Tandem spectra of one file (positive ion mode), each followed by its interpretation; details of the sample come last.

{"id": 1, "precursor": 542.4399, "ms2": {"97.103": 16, "107.089": 12, "125.095": 27, "126.098": 16, "171.100": 10, "189.107": 10, "197.115": 12, "215.126": [999, "C11H19O4+"], "216.129": 109, "283.261": [922, "C18H35O2+"], "284.264": 218, "285.268": 25, "340.311": 11, "542.439": [328, "C31H60NO6+ (precursor)"]}}
ID: Ion formula probably C31H60NO6+. (p = 0.67). RT 8.9 min.
Ranked candidates for C31H60NO6 [M]+: CCCCCCCCCCCCCCCC(=O)OCC[N+](C)(C)CCOC(=O)CCCCCCCC(=O)O (in silico) 0.15 | other 0.85

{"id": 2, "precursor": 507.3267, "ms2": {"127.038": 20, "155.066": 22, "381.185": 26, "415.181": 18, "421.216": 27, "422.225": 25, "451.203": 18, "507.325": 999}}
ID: Ion formula probably C29H47O7+. This scan alone may not settle the call. RT 8.5 min.

{"id": 3, "precursor": 403.2768, "ms2": {"221.118": [47, "C13H17O3+ (loss of C7H22N2O3)"], "226.211": 66, "270.239": [999, "C16H32NO2+ (loss of C4H7NO4)"], "271.244": 173, "272.245": 84, "304.870": 164, "306.872": 57}}
ID: Ion formula probably C20H39N2O6+. (p = 0.52). RT 6.1 min.
Ranked candidates for C20H38N2O6 [M+H]+: CCCCCCCCCCCC(=O)N(CCO)CCN(CC(=O)O)CC(=O)O 0.43 | other 0.57

{"id": 4, "precursor": 396.3452, "ms2": {"95.086": [130, "C7H11+"], "105.034": [66, "C7H5O+"], "109.101": [72, "C8H13+"], "135.116": [67, "C10H15+"], "163.143": 51, "199.068": 51, "296.286": 62, "307.261": [999, "C20H35O2+ (loss of C4H11NO)"], "308.264": 198, "396.343": [190, "C24H46NO3+ (precursor)"]}}
ID: Ion formula probably C24H46NO3+. (p = 0.63). RT 8.1 min.
Ranked candidates for C24H46NO3 [M]+: CCCCCC=CCC=CCCCCCCCC(=O)OCC[N+](C)(C)CCO (in silico) 0.16 | other 0.84

{"id": 5, "precursor": 315.2622, "ms2": {"95.087": 14, "137.132": 16, "155.142": [126, "C10H19O+ (loss of C7H16N2O2)"], "212.200": [999, "C13H26NO+ (loss of C4H9NO2)"], "213.202": 133, "214.205": 12}}
ID: Tentatively 2-[3-(decanoylamino)propyl-dimethylazaniumyl]acetate, CCCCCCCCCC(=O)NCCC[N+](C)(C)CC(=O)[O-] (C17H34N2O3, [M+H]+). (p = 0.54). RT 5.5 min.
Ranked candidates for C17H34N2O3 [M+H]+: 2-[3-(decanoylamino)propyl-dimethylazaniumyl]acetate, CCCCCCCCCC(=O)NCCC[N+](C)(C)CC(=O)[O-] 0.54 | other 0.46

{"id": 6, "precursor": 277.0755, "ms2": {"165.069": [999, "C13H9+ (loss of C6H5Cl)"], "166.071": 156, "199.029": [232, "C13H8Cl+ (loss of C6H6)"], "200.034": 62, "201.027": 97, "215.083": [47, "C17H11+ (loss of C2H3Cl)"], "226.077": 49, "239.082": 82, "240.090": 31, "241.099": [570, "C19H13+ (loss of HCl)"], "242.106": 331, "243.109": 76, "249.046": 35, "277.075": [93, "C19H14Cl+ (precursor)"]}}
ID: [M+H-H2O]+ of C19H15ClO, probably (2-Chlorophenyl)diphenylmethanol, OC(c1ccccc1)(c1ccccc1)c1ccccc1Cl. Class: Triphenyl compounds. (p = 0.76). RT 5.9 min.
Ranked candidates for C19H15ClO [M+H-H2O]+: (2-Chlorophenyl)diphenylmethanol, OC(c1ccccc1)(c1ccccc1)c1ccccc1Cl 0.76 | other 0.24

{"id": 7, "precursor": 427.3869, "ms2": {"95.083": 33, "324.324": [999, "C21H42NO+ (loss of C4H9NO2)"], "325.326": 272, "385.178": 88}}
ID: [M+H]+ of C25H50N2O3; a weak lead is carboxymethyl-dimethyl-[3-(octadecanoylamino)propyl]azanium, CCCCCCCCCCCCCCCCCC(=O)NCCC[N+](C)(C)CC(=O)[O-] or something close to it. (p = 0.61). RT 8.8 min.
Ranked candidates for C25H50N2O3 [M+H]+: carboxymethyl-dimethyl-[3-(octadecanoylamino)propyl]azanium, CCCCCCCCCCCCCCCCCC(=O)NCCC[N+](C)(C)CC(=O)[O-] 0.61 | CC(C)CCCCCCCCCCCCCCC(=O)NCCC[N+](C)(C)CC(=O)[O-] 0.04 | other 0.35

{"id": 8, "precursor": 287.2310, "ms2": {"109.102": 12, "127.112": [141, "C8H15O+ from *C(=O)CCCCCCC"], "128.116": 14, "184.168": [999, "C11H22NO+ from *CCCNC(=O)CCCCCCC"], "185.170": 117}}
ID: [M+H]+ of C15H30N2O3, probably carboxymethyl-dimethyl-[3-(octanoylamino)propyl]azanium, CCCCCCCC(=O)NCCC[N+](C)(C)CC(=O)[O-]. (p = 0.82). RT 4.6 min.
Ranked candidates for C15H30N2O3 [M+H]+: carboxymethyl-dimethyl-[3-(octanoylamino)propyl]azanium, CCCCCCCC(=O)NCCC[N+](C)(C)CC(=O)[O-] 0.82 | other 0.18

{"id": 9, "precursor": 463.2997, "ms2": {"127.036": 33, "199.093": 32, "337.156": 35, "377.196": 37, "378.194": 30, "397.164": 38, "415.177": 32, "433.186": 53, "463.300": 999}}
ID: Ion formula probably C25H44NaO6+. Another ion of the same compound would help confirm this. RT 8.5 min.

{"id": 10, "precursor": 398.3607, "ms2": {"95.086": 12, "121.101": 12, "161.129": 10, "309.276": [999, "C20H37O2+ (loss of C4H11NO)"], "310.281": 183, "311.287": 42, "398.359": [136, "C24H48NO3+ (precursor)"]}}
ID: [M]+ of C24H48NO3; a weak lead is CCCCCCCCC=CCCCCCCCC(=O)OCC[N+](C)(C)CCO or something close to it. (p = 0.58). RT 8.5 min.
Ranked candidates for C24H48NO3 [M]+: CCCCCCCCC=CCCCCCCCC(=O)OCC[N+](C)(C)CCO 0.58 | other 0.42

{"id": 11, "precursor": 240.2334, "ms2": {"95.088": 72, "97.100": [26, "C7H13+ (loss of C8H17NO)"], "109.102": [61, "C8H13+ (loss of C7H17NO)"], "140.111": 34, "165.158": 32, "183.174": [159, "C12H23O+ (loss of C3H7N)"], "184.176": 32, "240.230": [999, "C15H30NO+ (precursor)"]}}
ID: Composition C15H30NO+; not identified further. This scan alone may not settle the call. (p = 0.94). RT 6.3 min.

{"id": 12, "precursor": 399.3064, "ms2": {"95.088": 8, "311.292": [606, "C20H39O2+ (loss of CH5NaO3)"], "312.294": 160, "313.301": 19, "399.305": [999, "C21H44NaO5+ (precursor)"]}}
ID: [M+Na]+ of C21H44O5; a weak lead is 2-[2-[2-(2-tridecan-7-yloxyethoxy)ethoxy]ethoxy]ethanol, CCCCCCC(CCCCCC)OCCOCCOCCOCCO or something close to it. Another ion of the same compound would help confirm this. (p = 0.52). RT 9.3 min.

{"id": 13, "precursor": 370.3288, "ms2": {"99.046": 32, "281.245": [999, "C18H33O2+ (loss of C4H11NO)"], "282.249": 243, "370.329": [125, "C22H44NO3+ (precursor)"]}}
ID: C22H44NO3+; most likely C22H44NO3 as [M]+. No structure assigned. (p = 0.80). RT 7.9 min.
Ranked candidates for C22H44NO3 [M]+: CCCCCCC=CCCCCCCCC(=O)OCC[N+](C)(C)CCO (in silico) 0.19 | other 0.81

{"id": 14, "precursor": 311.0794, "ms2": {"92.051": [65, "C6H6N+ from *c1ccc(N)cc1"], "108.046": [373, "C6H6NO+"], "109.048": 37, "125.056": 18, "127.050": 31, "141.053": 69, "154.059": [187, "C6H8N3O2+ from *Nc1cc(OC)nc(OC)n1"], "155.069": 97, "156.010": [328, "C6H6NO2S+ from *S(=O)(=O)c1ccc(N)cc1"], "156.076": [999, "C6H10N3O2+ from *Nc1cc(OC)nc(OC)n1"], "157.011": 37, "157.049": 25, "157.078": 101, "173.057": [127, "C6H9N2O4+ (loss of C6H6N2S)"], "218.020": 92, "230.076": 37, "245.102": [120, "C12H13N4O2+ (loss of H2O2S)"], "311.080": [171, "C12H15N4O4S+ (precursor)"]}}
ID: [M+H]+ of C12H14N4O4S, probably Sulfadimethoxine, COc1cc(NS(=O)(=O)c2ccc(N)cc2)nc(OC)n1. Class: Benzene and substituted derivatives. (p = 0.78). RT 4.9 min.
Ranked candidates for C12H14N4O4S [M+H]+: Sulfadimethoxine, COc1cc(NS(=O)(=O)c2ccc(N)cc2)nc(OC)n1 0.78 | sulphamoprine, COc1cc(OC)nc(NS(=O)(=O)c2ccc(N)cc2)n1 0.09 | Sulfadoxine, COc1ncnc(NS(=O)(=O)c2ccc(N)cc2)c1OC 0.05 | other 0.08

{"id": 15, "precursor": 326.3751, "ms2": {"186.220": [234, "C12H28N+ (loss of C10H20)"], "187.222": 32, "326.375": [999, "C22H48N+ (precursor)"]}}
ID: [M]+ of C22H48N; a weak lead is Didecyl-dimethylammonium, CCCCCCCCCC[N+](C)(C)CCCCCCCCCC or something close to it. Class: Organonitrogen compounds. This scan alone may not settle the call. (p = 0.62). RT 8.8 min.
Ranked candidates for C22H48N [M]+: Didecyl-dimethylammonium, CCCCCCCCCC[N+](C)(C)CCCCCCCCCC 0.62 | dimethyl-bis(8-methylnonyl)azanium, CC(C)CCCCCCC[N+](C)(C)CCCCCCCC(C)C 0.03 | other 0.35

{"id": 16, "precursor": 372.3481, "ms2": {"283.264": [999, "C18H35O2+ (loss of C4H11NO)"], "283.814": 30, "284.265": 366, "285.267": 30, "310.308": 18, "372.346": [118, "C22H46NO3+ (precursor)"]}}
ID: [M]+ of C22H46NO3; a weak lead is 2-hexadecanoyloxyethyl-(2-hydroxyethyl)-dimethylazanium, CCCCCCCCCCCCCCCC(=O)OCC[N+](C)(C)CCO or something close to it. Class: Organonitrogen compounds. (p = 0.63). RT 8.4 min.
Ranked candidates for C22H46NO3 [M]+: 2-hexadecanoyloxyethyl-(2-hydroxyethyl)-dimethylazanium, CCCCCCCCCCCCCCCC(=O)OCC[N+](C)(C)CCO 0.63 | other 0.37

{"id": 17, "precursor": 430.3870, "ms2": {"311.292": [999, "C20H39O2+ (loss of C5H13NO2)"], "312.296": 227, "313.302": 30, "325.332": 30, "369.291": 30, "428.368": 28, "428.767": 25, "430.386": [55, "C25H52NO4+ (precursor)"]}}
ID: [M]+ of C25H52NO4; a weak lead is bis(2-hydroxyethyl)-methyl-(2-octadecanoyloxyethyl)azanium, CCCCCCCCCCCCCCCCCC(=O)OCC[N+](C)(CCO)CCO or something close to it. (p = 0.62). RT 9.0 min.
Ranked candidates: bis(2-hydroxyethyl)-methyl-(2-octadecanoyloxyethyl)azanium, CCCCCCCCCCCCCCCCCC(=O)OCC[N+](C)(CCO)CCO as [M]+ 0.62 | 2-(2-prop-2-enoxyethoxy)ethyl octadecanoate, C=CCOCCOCCOC(=O)CCCCCCCCCCCCCCCCC as [M+NH4]+ 0.04 | 2-[2-[2-(methylamino)ethoxy]ethoxy]ethyl octadecanoate, CCCCCCCCCCCCCCCCCC(=O)OCCOCCOCCNC as [M+H]+ 0.03 | other 0.31

{"id": 18, "precursor": 465.2454, "ms2": {"365.140": 26, "385.289": [999, "C20H42NaO5+ (loss of SO3)"], "386.293": 325, "387.296": 41, "419.173": 35, "420.175": 19, "435.151": 19, "437.189": 20, "465.243": 288}}
ID: [M+Na]+ of C20H42O8S; a weak lead is CCCCCCCCCCCCOCCOCCOCCOCCOS(=O)(=O)O or something close to it. (p = 0.66). RT 8.0 min.
Ranked candidates for C20H42O8S [M+Na]+: CCCCCCCCCCCCOCCOCCOCCOCCOS(=O)(=O)O 0.66 | other 0.34

{"id": 19, "precursor": 614.4828, "ms2": {"131.073": 253, "133.086": 999, "144.076": 326, "166.086": 384, "177.111": 788, "183.212": [364, "C13H27+"], "221.135": [357, "C17H17+"], "271.261": [302, "C17H35O2+"], "333.187": 266, "415.252": [244, "C18H39O10+ (loss of C13H29N)"], "435.215": 244, "535.311": 417, "536.320": 362, "597.450": [386, "C31H65O10+ (loss of NH3)"]}}
ID: Ion formula probably C31H68NO10+. (p = 0.60). RT 9.2 min.

{"id": 20, "precursor": 402.3547, "ms2": {"283.261": [999, "C18H35O2+ (loss of C5H13NO2)"], "284.267": 215, "400.341": 70, "402.351": 135}}
ID: [M]+ of C23H48NO4; a weak lead is 2-hexadecanoyloxyethyl-bis(2-hydroxyethyl)-methylazanium, CCCCCCCCCCCCCCCC(=O)OCC[N+](C)(CCO)CCO or something close to it. This scan alone may not settle the call. (p = 0.64). RT 8.3 min.
Ranked candidates: 2-hexadecanoyloxyethyl-bis(2-hydroxyethyl)-methylazanium, CCCCCCCCCCCCCCCC(=O)OCC[N+](C)(CCO)CCO as [M]+ 0.64 | 2-[2-[2-(methylamino)ethoxy]ethoxy]ethyl hexadecanoate, CCCCCCCCCCCCCCCC(=O)OCCOCCOCCNC as [M+H]+ 0.03 | other 0.33

{"id": 21, "precursor": 285.2873, "ms2": {"95.089": 76, "109.102": [57, "C8H13+ (loss of C9H24N2O)"], "115.964": 58, "183.175": [109, "C12H23O+ (loss of C5H14N2)"], "226.217": [50, "C14H28NO+ (loss of C3H9N)"], "240.230": [999, "C15H30NO+ (loss of C2H7N)"], "241.232": 226}}
ID: Likely N-[3-(Dimethylamino)propyl]dodecanamide, CCCCCCCCCCCC(=O)NCCCN(C)C or a close isomer (C17H36N2O, [M+H]+). Class: Fatty Acyls. (p = 0.90). RT 6.4 min.
Ranked candidates for C17H36N2O [M+H]+: N-[3-(Dimethylamino)propyl]dodecanamide, CCCCCCCCCCCC(=O)NCCCN(C)C 0.90 | other 0.10

{"id": 22, "precursor": 400.3786, "ms2": {"311.294": [999, "C20H39O2+ (loss of C4H11NO)"], "311.871": 12, "312.296": 293, "313.300": 30, "400.377": [118, "C24H50NO3+ (precursor)"]}}
ID: [M]+ of C24H50NO3; a weak lead is 2-hydroxyethyl-dimethyl-(2-octadecanoyloxyethyl)azanium, CCCCCCCCCCCCCCCCCC(=O)OCC[N+](C)(C)CCO or something close to it. (p = 0.59). RT 9.1 min.
Ranked candidates for C24H50NO3 [M]+: 2-hydroxyethyl-dimethyl-(2-octadecanoyloxyethyl)azanium, CCCCCCCCCCCCCCCCCC(=O)OCC[N+](C)(C)CCO 0.59 | other 0.41

{"id": 23, "precursor": 344.3138, "ms2": {"255.229": [999, "C16H31O2+ (loss of C4H11NO)"], "256.232": 191, "257.238": 45, "282.273": 105, "283.281": 25, "344.312": 36}}
ID: Ion formula probably C20H42NO3+. (p = 0.74). RT 7.7 min.

{"id": 24, "precursor": 326.3751, "ms2": {"184.208": [50, "C12H26N+ (loss of C10H22)"], "186.219": [282, "C12H28N+ (loss of C10H20)"], "326.374": [999, "C22H48N+ (precursor)"]}}
ID: [M]+ of C22H48N; a weak lead is Didecyl-dimethylammonium, CCCCCCCCCC[N+](C)(C)CCCCCCCCCC or something close to it. Class: Organonitrogen compounds. This scan alone may not settle the call. (p = 0.59). RT 8.9 min.
Ranked candidates for C22H48N [M]+: Didecyl-dimethylammonium, CCCCCCCCCC[N+](C)(C)CCCCCCCCCC 0.59 | decyl-dimethyl-(8-methylnonyl)azanium, CCCCCCCCCC[N+](C)(C)CCCCCCCC(C)C 0.04 | other 0.37

{"id": 25, "precursor": 326.3750, "ms2": {"184.201": 41, "186.220": [207, "C12H28N+ (loss of C10H20)"], "187.224": 32, "326.374": [999, "C22H48N+ (precursor)"]}}
ID: [M]+ of C22H48N; a weak lead is Didecyl-dimethylammonium, CCCCCCCCCC[N+](C)(C)CCCCCCCCCC or something close to it. This scan alone may not settle the call. (p = 0.59). RT 8.9 min.
Ranked candidates for C22H48N [M]+: Didecyl-dimethylammonium, CCCCCCCCCC[N+](C)(C)CCCCCCCCCC 0.59 | decyl-dimethyl-(8-methylnonyl)azanium, CCCCCCCCCC[N+](C)(C)CCCCCCCC(C)C 0.04 | other 0.37

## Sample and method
Study organism: Homo sapiens
MS platform: maXis
Preparation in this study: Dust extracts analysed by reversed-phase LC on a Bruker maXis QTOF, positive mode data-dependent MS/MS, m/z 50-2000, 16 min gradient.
Sample metadata: material: child mattress dust; health: no asthma
Title: Mattress Dust
